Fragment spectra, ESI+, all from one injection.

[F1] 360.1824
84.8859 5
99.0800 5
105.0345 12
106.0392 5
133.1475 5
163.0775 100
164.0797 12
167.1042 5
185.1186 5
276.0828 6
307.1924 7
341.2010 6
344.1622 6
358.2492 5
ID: Ion formula probably C20H26NO5+. Retention time: 4.5 min.
Peaks: 185.1186 = C10H17O3+ (loss of C10H9NO2) | 163.0775 = C10H11O2+ (loss of C10H15NO3) | 105.0345 = C7H5O+ | 99.0800 = C6H11O+

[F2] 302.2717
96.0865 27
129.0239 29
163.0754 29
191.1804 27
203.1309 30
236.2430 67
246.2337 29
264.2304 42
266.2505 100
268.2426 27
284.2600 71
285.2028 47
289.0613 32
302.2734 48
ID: Ion formula probably C17H36NO3+. Much of the strong signal is not assigned to this ion. Retention time: 4.6 min.

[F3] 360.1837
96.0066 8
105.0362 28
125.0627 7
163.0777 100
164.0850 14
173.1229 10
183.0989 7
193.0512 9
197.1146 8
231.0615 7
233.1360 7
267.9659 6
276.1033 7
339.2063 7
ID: Ion formula probably C20H26NO5+. Retention time: 4.6 min.
Peaks: 276.1033 = C18H14NO2+ (loss of C2H12O3) | 233.1360 = C18H17+ (loss of C2H9NO5) | 193.0512 = C10H9O4+ (loss of C10H17NO) | 163.0777 = C10H11O2+ (loss of C10H15NO3)
Structure candidates for C20H22O5 [M+NH4]+, most likely first: Di(propylene glycol) dibenzoate, CC(COCC(C)OC(=O)c1ccccc1)OC(=O)c1ccccc1: 0.15 | 2-(2-benzoyloxypropoxy)propyl benzoate, CC(COC(=O)c1ccccc1)OCC(C)OC(=O)c1ccccc1: 0.10 | other: 0.75

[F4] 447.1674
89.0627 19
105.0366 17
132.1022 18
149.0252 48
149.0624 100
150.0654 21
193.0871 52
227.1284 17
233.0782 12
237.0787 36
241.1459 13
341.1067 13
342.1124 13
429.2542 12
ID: Ion C23H27O9+, likely [M+H]+ of C23H26O9; structure open. Class: Benzene and substituted derivatives. Retention time: 4.6 min.
Peaks: 341.1067 = C19H17O6+ (loss of C4H10O3) | 241.1459 = C13H21O4+ | 237.0787 = C12H13O5+ | 227.1284 = C12H19O4+ | 193.0871 = C11H13O3+ | 149.0624 = C9H9O2+ | 149.0252 = C8H5O3+
Structure candidates for C23H26O9 [M+H]+, most likely first: O=C(OCCOCCOC(=O)c1ccccc1C(=O)OCCOCCO)c1ccccc1 (in silico): 0.22 | other: 0.78

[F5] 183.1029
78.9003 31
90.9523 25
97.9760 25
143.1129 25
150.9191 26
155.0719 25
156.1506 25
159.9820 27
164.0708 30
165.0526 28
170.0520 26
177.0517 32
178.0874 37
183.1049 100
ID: Ion formula probably C10H15O3+. This scan alone may not settle the call. Much of the strong signal is not assigned to this ion. Retention time: 4.6 min.

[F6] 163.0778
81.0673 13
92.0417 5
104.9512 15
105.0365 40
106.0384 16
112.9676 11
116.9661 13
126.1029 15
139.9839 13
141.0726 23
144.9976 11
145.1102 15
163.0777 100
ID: Ion formula probably C10H11O2+. This scan alone may not settle the call. Much of the strong signal is not assigned to this ion. Retention time: 4.6 min.

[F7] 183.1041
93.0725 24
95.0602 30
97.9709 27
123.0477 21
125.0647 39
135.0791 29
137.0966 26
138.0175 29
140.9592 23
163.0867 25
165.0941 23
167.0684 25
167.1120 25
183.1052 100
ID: Ion formula probably C10H15O3+. This scan alone may not settle the call. Much of the strong signal is not assigned to this ion. Retention time: 4.7 min.

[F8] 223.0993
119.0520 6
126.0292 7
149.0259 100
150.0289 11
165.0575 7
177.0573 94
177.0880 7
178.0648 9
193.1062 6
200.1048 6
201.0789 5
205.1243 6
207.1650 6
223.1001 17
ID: [M+H]+ of C12H14O4, probably Diethyl phthalate, CCOC(=O)c1ccccc1C(=O)OCC. This scan alone may not settle the call. Retention time: 4.7 min.
Peaks: 223.1001 = C12H15O4+ precursor | 177.0573 = C10H9O3+ (loss of C2H6O) | 165.0575 = C9H9O3+ (loss of C3H6O) | 149.0259 = C8H5O3+ (loss of C4H10O)
Structure candidates for C12H14O4 [M+H]+, most likely first: Diethyl phthalate, CCOC(=O)c1ccccc1C(=O)OCC: 0.89 | other: 0.11

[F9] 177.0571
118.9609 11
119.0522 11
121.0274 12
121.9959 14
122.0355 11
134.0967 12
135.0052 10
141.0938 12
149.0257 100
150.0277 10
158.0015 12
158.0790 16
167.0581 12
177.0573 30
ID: Ion formula C10H9O3+; adduct and structure open. This scan alone may not settle the call. Retention time: 4.7 min.

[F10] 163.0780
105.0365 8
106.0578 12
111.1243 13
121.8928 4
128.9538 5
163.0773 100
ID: Ion formula probably C10H11O2+. This scan alone may not settle the call. Retention time: 4.7 min.

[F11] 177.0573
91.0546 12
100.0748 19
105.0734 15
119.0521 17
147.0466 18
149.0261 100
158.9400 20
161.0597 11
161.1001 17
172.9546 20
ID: [M+H-H2O]+ of C10H10O4; best candidate, uncertain: Monoethyl phthalate, CCOC(=O)c1ccccc1C(=O)O. This scan alone may not settle the call. Retention time: 4.7 min.
Peaks: 149.0261 = C8H5O3+ (loss of C2H4) | 147.0466 = C9H7O2+ (loss of CH2O) | 91.0546 = C7H7+ (loss of C3H2O3)
Structure candidates for C10H10O4 [M+H-H2O]+, most likely first: Monoethyl phthalate, CCOC(=O)c1ccccc1C(=O)O: 0.70 | other: 0.30

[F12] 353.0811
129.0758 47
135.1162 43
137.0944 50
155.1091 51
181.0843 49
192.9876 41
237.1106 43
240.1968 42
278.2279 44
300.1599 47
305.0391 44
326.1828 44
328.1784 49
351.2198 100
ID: Ion formula probably C18H18KO5+. This ion alone may not settle the call. Much of the strong signal is not assigned to this ion. Retention time: 4.7 min.

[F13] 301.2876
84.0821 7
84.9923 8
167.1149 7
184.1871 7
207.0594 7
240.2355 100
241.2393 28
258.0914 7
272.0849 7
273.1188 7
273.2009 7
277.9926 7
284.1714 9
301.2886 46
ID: Ion C17H37N2O2+, likely [M+H]+ of C17H36N2O2; structure open. This scan alone may not settle the call. Retention time: 4.7 min.
Peaks: 301.2886 = C17H37N2O2+ precursor | 240.2355 = C15H30NO+ (loss of C2H7NO) | 84.0821 = C5H10N+
Structure candidates, most likely first: lauramidopropyl dimethylamine oxide, CCCCCCCCCCCC(=O)NCCC[N+](C)(C)[O-] as [M+H]+: 0.27 | N-[3-(1-hydroxyethylamino)propyl]dodecanamide, CCCCCCCCCCCC(=O)NCCCNC(C)O as [M+H]+: 0.05 | N-[3-(2-hydroxyethylamino)propyl]dodecanamide, CCCCCCCCCCCC(=O)NCCCNCCO as [M+H]+: 0.04 | 3-(dodecanoylamino)propyl-hydroxy-dimethylazanium, CCCCCCCCCCCC(=O)NCCC[N+](C)(C)O as [M]+: 0.04 | N-[2-(2-hydroxyethylamino)ethyl]tridecanamide, CCCCCCCCCCCCC(=O)NCCNCCO as [M+H]+: 0.03 | other: 0.57

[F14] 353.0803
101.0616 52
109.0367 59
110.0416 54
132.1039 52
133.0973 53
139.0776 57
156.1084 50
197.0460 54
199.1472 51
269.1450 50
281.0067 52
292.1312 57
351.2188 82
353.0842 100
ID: Ion formula probably C18H18KO5+. This ion alone may not settle the call. Much of the strong signal is not assigned to this ion. Retention time: 4.8 min.

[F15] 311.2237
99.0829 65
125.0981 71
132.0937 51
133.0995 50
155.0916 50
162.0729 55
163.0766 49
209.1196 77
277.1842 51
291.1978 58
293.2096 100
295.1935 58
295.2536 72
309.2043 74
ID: Ion formula probably C18H31O4+. Retention time: 4.8 min.

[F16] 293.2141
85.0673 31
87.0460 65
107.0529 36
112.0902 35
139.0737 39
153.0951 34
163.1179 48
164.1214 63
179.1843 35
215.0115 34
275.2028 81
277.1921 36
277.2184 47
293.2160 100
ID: Ion formula probably C18H29O3+. Retention time: 4.9 min.

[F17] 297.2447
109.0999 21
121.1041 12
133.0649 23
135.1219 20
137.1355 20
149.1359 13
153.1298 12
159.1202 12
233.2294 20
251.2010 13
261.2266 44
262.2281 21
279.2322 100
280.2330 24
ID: Ion formula C18H33O3+; adduct and structure open. Retention time: 5.0 min.

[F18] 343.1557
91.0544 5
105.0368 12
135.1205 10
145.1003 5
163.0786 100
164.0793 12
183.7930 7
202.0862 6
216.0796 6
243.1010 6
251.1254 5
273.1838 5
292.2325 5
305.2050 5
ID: Ion formula C20H23O5+; adduct and structure open. Much of the strong signal is not assigned to this ion. Retention time: 5.0 min.

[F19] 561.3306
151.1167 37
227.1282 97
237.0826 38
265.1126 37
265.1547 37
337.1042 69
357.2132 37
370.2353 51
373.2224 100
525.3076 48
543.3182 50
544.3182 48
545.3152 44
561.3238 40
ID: Ion formula C28H49O11+; adduct and structure open. This scan alone may not settle the call. Retention time: 5.0 min.

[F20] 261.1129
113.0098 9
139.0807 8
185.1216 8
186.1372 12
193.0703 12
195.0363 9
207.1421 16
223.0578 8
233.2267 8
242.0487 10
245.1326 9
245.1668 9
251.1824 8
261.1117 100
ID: Ion formula probably C13H18NaO4+. This ion alone may not settle the call. Retention time: 5.1 min.

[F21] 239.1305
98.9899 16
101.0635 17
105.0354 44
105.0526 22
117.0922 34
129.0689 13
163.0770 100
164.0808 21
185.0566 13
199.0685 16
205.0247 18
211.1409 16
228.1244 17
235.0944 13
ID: Ion formula probably C13H19O4+. Retention time: 5.1 min.

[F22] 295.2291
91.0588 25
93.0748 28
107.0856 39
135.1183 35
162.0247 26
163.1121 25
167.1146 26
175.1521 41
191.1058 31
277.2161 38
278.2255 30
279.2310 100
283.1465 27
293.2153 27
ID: Ion formula probably C18H31O3+. Much of the strong signal is not assigned to this ion. Retention time: 5.2 min.

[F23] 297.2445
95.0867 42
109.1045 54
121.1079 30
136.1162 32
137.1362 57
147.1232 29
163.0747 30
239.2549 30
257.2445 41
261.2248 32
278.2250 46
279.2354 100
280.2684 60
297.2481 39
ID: Ion formula probably C18H33O3+. Much of the strong signal is not assigned to this ion. Retention time: 5.2 min.

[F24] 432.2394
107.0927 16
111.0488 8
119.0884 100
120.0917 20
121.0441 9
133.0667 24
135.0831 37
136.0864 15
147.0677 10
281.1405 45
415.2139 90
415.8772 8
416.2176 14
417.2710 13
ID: Ion formula probably C24H34NO6+. Retention time: 5.2 min.
Peaks: 415.2139 = C24H31O6+ (loss of NH3) | 281.1405 = C15H21O5+ (loss of C9H13NO) | 147.0677 = C6H11O4+ | 135.0831 = C9H11O+ | 133.0667 = C9H9O+

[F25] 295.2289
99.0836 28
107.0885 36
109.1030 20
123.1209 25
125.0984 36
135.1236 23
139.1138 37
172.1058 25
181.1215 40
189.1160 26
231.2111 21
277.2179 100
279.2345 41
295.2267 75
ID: Ion formula C18H31O3+; adduct and structure open. Retention time: 5.3 min.

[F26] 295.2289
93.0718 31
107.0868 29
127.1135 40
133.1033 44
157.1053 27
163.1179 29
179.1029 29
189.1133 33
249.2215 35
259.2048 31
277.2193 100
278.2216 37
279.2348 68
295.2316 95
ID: Ion formula C18H31O3+; adduct and structure open. Retention time: 5.3 min.

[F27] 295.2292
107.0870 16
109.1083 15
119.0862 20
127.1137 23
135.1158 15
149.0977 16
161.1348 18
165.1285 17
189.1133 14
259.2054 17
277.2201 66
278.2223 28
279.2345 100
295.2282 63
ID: Ion formula C18H31O3+; adduct and structure open. Retention time: 5.3 min.
Peaks: 295.2282 = C18H31O3+ precursor | 277.2201 = C18H29O2+ (loss of H2O) | 259.2054 = C18H27O+ (loss of 2 H2O) | 165.1285 = C11H17O+ (loss of C7H14O2) | 161.1348 = C12H17+ (loss of C6H14O3) | 149.0977 = C10H13O+ (loss of C8H18O2) | 127.1137 = C8H15O+ (loss of C10H16O2) | 119.0862 = C9H11+ (loss of C9H20O3) | 107.0870 = C8H11+ (loss of C10H20O3)

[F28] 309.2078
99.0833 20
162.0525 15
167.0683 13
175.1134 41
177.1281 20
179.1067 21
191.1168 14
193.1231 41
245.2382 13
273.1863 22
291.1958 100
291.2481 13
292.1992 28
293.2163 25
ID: Tentatively the lipid FA 18:4;O2 (C18H28O4, [M+H]+). Retention time: 5.3 min.

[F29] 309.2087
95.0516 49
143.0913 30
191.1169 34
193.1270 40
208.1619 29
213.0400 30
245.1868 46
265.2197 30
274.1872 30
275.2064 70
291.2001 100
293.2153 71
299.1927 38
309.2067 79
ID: Ion formula C18H29O4+; adduct and structure open. This scan alone may not settle the call. Much of the strong signal is not assigned to this ion. Retention time: 5.4 min.

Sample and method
Species: Homo sapiens
Instrument: maXis
Study design: Skin and body-site metabolomes of human volunteers (surfers) sampled at several body sites. Each volunteer was swabbed at up to nine body sites, allowing comparison of metabolite profiles between body sites.
Preparation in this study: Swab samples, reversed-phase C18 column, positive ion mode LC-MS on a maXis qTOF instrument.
Sample metadata: material: skin swab, foot; method: C18 column, positive mode, maXis
Study: Surferbiome Morocco
